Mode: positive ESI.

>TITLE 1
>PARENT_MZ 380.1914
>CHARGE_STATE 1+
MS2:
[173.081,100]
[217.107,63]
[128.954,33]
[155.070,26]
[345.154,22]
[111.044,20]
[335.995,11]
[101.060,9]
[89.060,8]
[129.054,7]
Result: Tentatively O=C(O)CCCCC(=O)OCCOCCOC(=O)CCCCC(=O)O or a related isomer (C16H26O9, [M+NH4]+). (p = 0.53). It comes off at 410 s. CE 35.
Fragment ions: 89.060 C4H9O2+ | 101.060 C5H9O2+ | 111.044 C6H7O2+ | 129.054 C6H9O3+ | 155.070 C8H11O3+ | 173.081 C8H13O4+ | 217.107 C10H17O5+ (loss of C6H13NO4)
Candidates for C16H26O9 [M+NH4]+, with the chance of each: O=C(O)CCCCC(=O)OCCOCCOC(=O)CCCCC(=O)O, p=0.45 | not listed, p=0.55

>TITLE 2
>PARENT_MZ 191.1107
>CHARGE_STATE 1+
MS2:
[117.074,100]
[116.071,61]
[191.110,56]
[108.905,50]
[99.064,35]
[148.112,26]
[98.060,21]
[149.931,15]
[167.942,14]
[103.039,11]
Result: The ion is C8H16NO4+. The selected precursor is its M+1 isotope peak. It comes off at 412 s. CE 35.

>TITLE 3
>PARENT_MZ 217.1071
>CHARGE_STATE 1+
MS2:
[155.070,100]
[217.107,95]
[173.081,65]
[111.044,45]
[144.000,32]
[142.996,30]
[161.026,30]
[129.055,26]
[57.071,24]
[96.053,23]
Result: Best ion formula, uncertain: C10H17O5+. (p = 0.64). It comes off at 420 s. CE 35.
Fragment ions: 57.071 C4H9+ (loss of C6H8O5) | 111.044 C6H7O2+ (loss of C4H10O3) | 129.055 C6H9O3+ (loss of C4H8O2) | 155.070 C8H11O3+ (loss of C2H6O2) | 173.081 C8H13O4+ (loss of C2H4O) | 217.107 precursor
Candidates, with the chance of each: Lactone G (AA-DEG), O=C1CCCCC(=O)OCCOCCO1 as [M+H]+, p=0.24 | bis(2-hydroxyethyl) hexanedioate, O=C(CCCCC(=O)OCCO)OCCO as [M+H-H2O]+, p=0.24 | 6-[2-(2-hydroxyethoxy)ethoxy]-6-oxohexanoic acid, O=C(O)CCCCC(=O)OCCOCCO as [M+H-H2O]+, p=0.05 | not listed, p=0.47

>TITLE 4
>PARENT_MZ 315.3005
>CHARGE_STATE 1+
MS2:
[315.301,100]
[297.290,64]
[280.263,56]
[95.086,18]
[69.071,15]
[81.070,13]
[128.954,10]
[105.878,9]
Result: The ion is C18H39N2O2+. It comes off at 425 s. CE 35.

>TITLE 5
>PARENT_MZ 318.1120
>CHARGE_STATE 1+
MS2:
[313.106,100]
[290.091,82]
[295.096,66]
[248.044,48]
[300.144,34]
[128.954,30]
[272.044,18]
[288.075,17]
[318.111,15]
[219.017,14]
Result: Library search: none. No formula scored well. It comes off at 439 s. CE 35.

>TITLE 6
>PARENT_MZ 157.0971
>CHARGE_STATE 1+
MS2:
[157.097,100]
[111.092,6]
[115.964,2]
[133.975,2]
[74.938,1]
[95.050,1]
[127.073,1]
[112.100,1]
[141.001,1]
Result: Likely formula C7H12N2O2 ([M+H]+, ion C7H13N2O2+). (p = 0.75). It comes off at 448 s. CE 35.
Fragment ions: 95.050 C6H7O+ (loss of CH6N2O) | 111.092 C6H11N2+ (loss of CH2O2) | 157.097 precursor
Candidates for C7H12N2O2 [M+H]+, with the chance of each: 4-Homoectoine, CC1=NCCCC(C(=O)O)N1, p=0.06 | 2-ethyl-1,4,5,6-tetrahydropyrimidine-6-carboxylic acid, CCC1=NCCC(C(=O)O)N1, p=0.05 | 2-(3,4-dihydro-2H-pyrrol-5-ylamino)propanoic acid, CC(NC1=NCCC1)C(=O)O, p=0.04 | not listed, p=0.85

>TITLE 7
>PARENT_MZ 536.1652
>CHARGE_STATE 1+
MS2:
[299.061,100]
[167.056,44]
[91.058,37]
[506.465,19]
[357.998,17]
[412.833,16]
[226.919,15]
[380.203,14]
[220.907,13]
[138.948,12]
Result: Reads as siloxane background ion. (p = 0.95). It comes off at 458 s. CE 35.

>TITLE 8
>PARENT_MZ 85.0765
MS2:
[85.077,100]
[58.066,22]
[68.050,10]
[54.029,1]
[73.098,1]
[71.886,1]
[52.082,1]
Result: Likely formula C4H8N2 ([M+H]+, ion C4H9N2+). (p = 0.79). It comes off at 488 s. CE 35.
Fragment ions: 58.066 C3H8N+ (loss of HCN) | 68.050 C4H6N+ (loss of NH3) | 85.077 precursor

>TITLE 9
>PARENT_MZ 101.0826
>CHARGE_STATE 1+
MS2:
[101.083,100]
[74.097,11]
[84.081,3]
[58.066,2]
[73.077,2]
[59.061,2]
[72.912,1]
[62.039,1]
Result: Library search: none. No formula scored well. Low-mass fragments fit 84.081 C5H10N+, 73.077 C3H9N2+. The spectrum may be mixed. It comes off at 494 s. CE 35.

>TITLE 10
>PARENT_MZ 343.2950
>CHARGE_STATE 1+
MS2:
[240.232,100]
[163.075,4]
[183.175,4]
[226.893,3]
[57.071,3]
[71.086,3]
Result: The ion is C19H39N2O3+. (p = 1.00). It comes off at 496 s. CE 35.
Fragment ions: 163.075 C10H11O2+ (loss of C9H28N2O) | 240.232 C15H30NO+ (loss of C4H9NO2)
Candidates, with the chance of each: Lauramidopropyl betaine, CCCCCCCCCCCC(=O)NCCC[N+](C)(C)CC(=O)[O-] as [M+H]+, p=0.30 | acetyloxy-[3-(dodecanoylamino)propyl]-dimethylazanium, CCCCCCCCCCCC(=O)NCCC[N+](C)(C)OC(C)=O as [M]+, p=0.05 | not listed, p=0.65

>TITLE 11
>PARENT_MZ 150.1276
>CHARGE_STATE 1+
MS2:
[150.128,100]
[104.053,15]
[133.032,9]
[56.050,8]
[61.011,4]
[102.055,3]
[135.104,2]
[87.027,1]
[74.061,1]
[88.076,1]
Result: Best ion formula, uncertain: C10H16N+. It comes off at 499 s. CE 35.

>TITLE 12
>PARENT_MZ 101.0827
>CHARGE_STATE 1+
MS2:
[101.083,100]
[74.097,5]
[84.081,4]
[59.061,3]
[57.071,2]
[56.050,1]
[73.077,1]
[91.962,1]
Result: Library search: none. No formula scored well. Low-mass fragments fit 84.081 C5H10N+, 73.077 C3H9N2+. The spectrum may be mixed. It comes off at 515 s. CE 35.

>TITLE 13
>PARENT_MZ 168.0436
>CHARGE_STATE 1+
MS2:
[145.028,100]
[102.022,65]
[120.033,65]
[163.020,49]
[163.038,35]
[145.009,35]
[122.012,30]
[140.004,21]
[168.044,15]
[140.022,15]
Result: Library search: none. No formula scored well. It comes off at 518 s. CE 35.

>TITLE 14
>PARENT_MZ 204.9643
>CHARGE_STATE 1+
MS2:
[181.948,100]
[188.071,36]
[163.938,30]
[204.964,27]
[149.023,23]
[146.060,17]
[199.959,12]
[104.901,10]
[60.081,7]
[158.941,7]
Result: Reads as inorganic or metal-containing ion. (p = 0.80). It comes off at 539 s. CE 35.

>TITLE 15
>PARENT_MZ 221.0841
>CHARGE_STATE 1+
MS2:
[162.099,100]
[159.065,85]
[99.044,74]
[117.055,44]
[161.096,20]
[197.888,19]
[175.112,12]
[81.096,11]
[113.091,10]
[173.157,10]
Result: Best ion formula, uncertain: C9H17O4S+. This spectrum alone may not be enough to confirm it. (p = 0.81). It comes off at 543 s. CE 35.
Fragment ions: 99.044 C5H7O2+ (loss of C4H10O2S) | 117.055 C5H9O3+ (loss of C4H8OS) | 159.065 C7H11O4+ (loss of C2H6S)
Candidates for C9H17O4S [M]+, with the chance of each: CC(=O)OC(CC[S+](C)C)CC(=O)O (in silico), p=0.06 | CC(=O)OCC(C[S+](C)C)OC(C)=O (in silico), p=0.03 | COC(=O)CC(C[S+](C)C)OC(C)=O (in silico), p=0.03 | not listed, p=0.88

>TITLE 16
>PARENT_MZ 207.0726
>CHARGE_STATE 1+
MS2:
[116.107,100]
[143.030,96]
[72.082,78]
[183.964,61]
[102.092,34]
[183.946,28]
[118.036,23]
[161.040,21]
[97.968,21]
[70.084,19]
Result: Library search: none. No formula scored well. It comes off at 559 s. CE 35.

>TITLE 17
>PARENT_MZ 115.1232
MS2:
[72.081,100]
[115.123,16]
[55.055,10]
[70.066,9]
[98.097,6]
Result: Likely formula C6H14N2 ([M+H]+, ion C6H15N2+). (p = 0.74). It comes off at 561 s. CE 35.
Fragment ions: 55.055 C4H7+ (loss of C2H8N2) | 70.066 C4H8N+ (loss of C2H7N) | 72.081 C4H10N+ (loss of C2H5N) | 98.097 C6H12N+ (loss of NH3) | 115.123 precursor
Candidates for C6H14N2 [M+H]+, with the chance of each: 2,4,5-trimethylimidazolidine, CC1NC(C)C(C)N1, p=0.05 | 2-methyl-1,3-diazepane, CC1NCCCCN1, p=0.04 | N'-ethenylbutane-1,4-diamine, C=CNCCCCN, p=0.04 | 2-(aziridin-1-yl)-2-methylpropan-1-amine, CC(C)(CN)N1CC1, p=0.03 | not listed, p=0.84

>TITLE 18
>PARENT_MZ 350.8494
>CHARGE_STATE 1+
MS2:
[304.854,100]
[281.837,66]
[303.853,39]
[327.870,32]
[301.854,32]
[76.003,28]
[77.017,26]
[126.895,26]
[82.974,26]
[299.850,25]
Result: Reads as inorganic or metal-containing ion. (p = 0.65). It comes off at 562 s. CE 35.

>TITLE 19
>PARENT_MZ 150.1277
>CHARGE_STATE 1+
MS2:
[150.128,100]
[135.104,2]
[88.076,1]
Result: The ion is C10H16N+. This scan alone may not settle the call. (p = 0.98). It comes off at 567 s. CE 35.
Fragment ions: 135.104 C9H13N+• | 150.128 precursor

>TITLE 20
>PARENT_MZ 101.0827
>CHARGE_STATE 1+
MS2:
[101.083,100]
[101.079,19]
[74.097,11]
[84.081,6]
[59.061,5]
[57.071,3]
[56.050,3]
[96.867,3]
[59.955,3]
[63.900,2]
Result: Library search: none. No formula scored well. Low-mass fragments fit 84.081 C5H10N+, 57.071 C4H9+. The spectrum may be mixed. It comes off at 599 s. CE 35.

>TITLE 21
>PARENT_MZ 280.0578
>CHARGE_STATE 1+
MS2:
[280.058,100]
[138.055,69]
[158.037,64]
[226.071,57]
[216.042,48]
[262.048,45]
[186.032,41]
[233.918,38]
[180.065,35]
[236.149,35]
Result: Best ion formula, uncertain: C11H15KNO5+. This ion alone may not settle the call. (p = 0.72). It comes off at 638 s. CE 35.
Fragment ions: 138.055 C7H8NO2+ (loss of C4H7KO3) | 158.037 C8H9KN+ (loss of C3H6O5) | 180.065 C9H10NO3+ (loss of C2H5KO2) | 186.032 C9H9KNO+ (loss of C2H6O4) | 216.042 C10H11KNO2+ (loss of CH2O2 + H2O) | 226.071 C10H12NO5+ (loss of CH3K) | 262.048 C11H13KNO4+ (loss of H2O) | 280.058 precursor

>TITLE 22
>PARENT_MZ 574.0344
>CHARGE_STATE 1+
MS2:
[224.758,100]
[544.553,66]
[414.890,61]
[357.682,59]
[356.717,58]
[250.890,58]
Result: Reads as inorganic or metal-containing ion. (p = 0.65). It comes off at 644 s. CE 35.

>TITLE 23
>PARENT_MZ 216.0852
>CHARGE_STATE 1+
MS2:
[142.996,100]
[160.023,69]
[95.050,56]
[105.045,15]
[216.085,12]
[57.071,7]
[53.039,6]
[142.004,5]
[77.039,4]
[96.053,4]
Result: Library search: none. No formula scored well. Losses from the precursor: C4H8 to 160.023. Low-mass fragments fit 105.045 C6H5N2+, 95.050 C6H7O+. It comes off at 654 s. CE 35.

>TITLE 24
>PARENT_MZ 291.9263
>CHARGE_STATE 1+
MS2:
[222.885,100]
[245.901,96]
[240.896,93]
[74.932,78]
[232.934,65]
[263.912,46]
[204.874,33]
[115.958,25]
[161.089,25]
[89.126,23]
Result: Reads as inorganic or metal-containing ion. (p = 0.80). It comes off at 661 s. CE 35.

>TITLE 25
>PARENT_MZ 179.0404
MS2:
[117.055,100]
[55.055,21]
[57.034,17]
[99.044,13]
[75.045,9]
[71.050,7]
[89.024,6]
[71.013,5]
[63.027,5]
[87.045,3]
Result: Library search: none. No formula scored well. The spectrum may be mixed. It comes off at 677 s. CE 35.

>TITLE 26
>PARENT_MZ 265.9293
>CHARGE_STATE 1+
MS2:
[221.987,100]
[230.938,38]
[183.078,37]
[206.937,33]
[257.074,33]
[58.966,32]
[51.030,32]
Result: Reads as inorganic or metal-containing ion. (p = 0.65). It comes off at 679 s. CE 35.

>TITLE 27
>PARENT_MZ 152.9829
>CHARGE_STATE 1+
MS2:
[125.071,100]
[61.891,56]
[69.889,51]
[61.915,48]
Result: Reads as inorganic or metal-containing ion. (p = 0.65). It comes off at 681 s. CE 35.

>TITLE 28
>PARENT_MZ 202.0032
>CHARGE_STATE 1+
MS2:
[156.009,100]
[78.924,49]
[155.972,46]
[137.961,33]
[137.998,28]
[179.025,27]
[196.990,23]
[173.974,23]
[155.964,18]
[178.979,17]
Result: Reads as inorganic or metal-containing ion. (p = 0.80) The spectrum may be mixed. It comes off at 686 s. CE 35.

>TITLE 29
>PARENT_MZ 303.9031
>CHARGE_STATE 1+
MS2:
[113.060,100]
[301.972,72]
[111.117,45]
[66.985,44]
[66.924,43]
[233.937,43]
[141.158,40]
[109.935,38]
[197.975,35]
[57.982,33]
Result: Reads as inorganic or metal-containing ion. (p = 0.65). It comes off at 687 s. CE 35.

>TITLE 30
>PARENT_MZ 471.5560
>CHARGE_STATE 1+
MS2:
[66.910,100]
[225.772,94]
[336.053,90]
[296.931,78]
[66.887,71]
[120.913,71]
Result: Reads as inorganic or metal-containing ion. (p = 0.65). It comes off at 688 s. CE 35.

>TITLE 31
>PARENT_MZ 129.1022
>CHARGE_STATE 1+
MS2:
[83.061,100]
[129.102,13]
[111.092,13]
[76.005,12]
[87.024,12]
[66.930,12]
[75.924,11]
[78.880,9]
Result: Likely formula C6H12N2O ([M+H]+, ion C6H13N2O+). (p = 0.87) The spectrum may be mixed. It comes off at 694 s. CE 35.
Fragment ions: 83.061 C4H7N2+ (loss of C2H6O) | 111.092 C6H11N2+ (loss of H2O) | 129.102 precursor

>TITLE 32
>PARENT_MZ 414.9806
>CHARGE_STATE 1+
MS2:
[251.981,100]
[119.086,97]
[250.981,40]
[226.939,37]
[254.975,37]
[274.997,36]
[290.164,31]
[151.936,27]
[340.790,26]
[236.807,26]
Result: Reads as inorganic or metal-containing ion. (p = 0.65). It comes off at 708 s. CE 35.

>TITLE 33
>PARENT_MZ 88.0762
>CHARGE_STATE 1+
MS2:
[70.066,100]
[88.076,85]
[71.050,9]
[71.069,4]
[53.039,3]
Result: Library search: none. No formula scored well. Losses from the precursor: H2O to 70.066. Low-mass fragments fit 71.050 C4H7O+. It comes off at 716 s. CE 35.

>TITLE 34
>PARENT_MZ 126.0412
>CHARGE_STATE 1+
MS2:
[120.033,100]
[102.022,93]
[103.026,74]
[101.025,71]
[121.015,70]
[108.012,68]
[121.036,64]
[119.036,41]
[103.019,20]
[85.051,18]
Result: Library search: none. No formula scored well. The spectrum may be mixed. It comes off at 718 s. CE 35.

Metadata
Mass spectrometer: Q Exactive
Study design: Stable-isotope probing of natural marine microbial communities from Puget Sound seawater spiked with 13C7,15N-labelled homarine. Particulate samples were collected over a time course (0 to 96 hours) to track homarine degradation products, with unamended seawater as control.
Material: marine particulate matter on filter
Setting: Puget Sound seawater, 8 m depth, summer
Method: HILIC positive mode DDA
Treatment: 13C7,15N-labelled homarine
Time: 48 hours
Latitude and longitude as deposited: 48.15 N, 123.01 W
Dose: 90 nM
Title: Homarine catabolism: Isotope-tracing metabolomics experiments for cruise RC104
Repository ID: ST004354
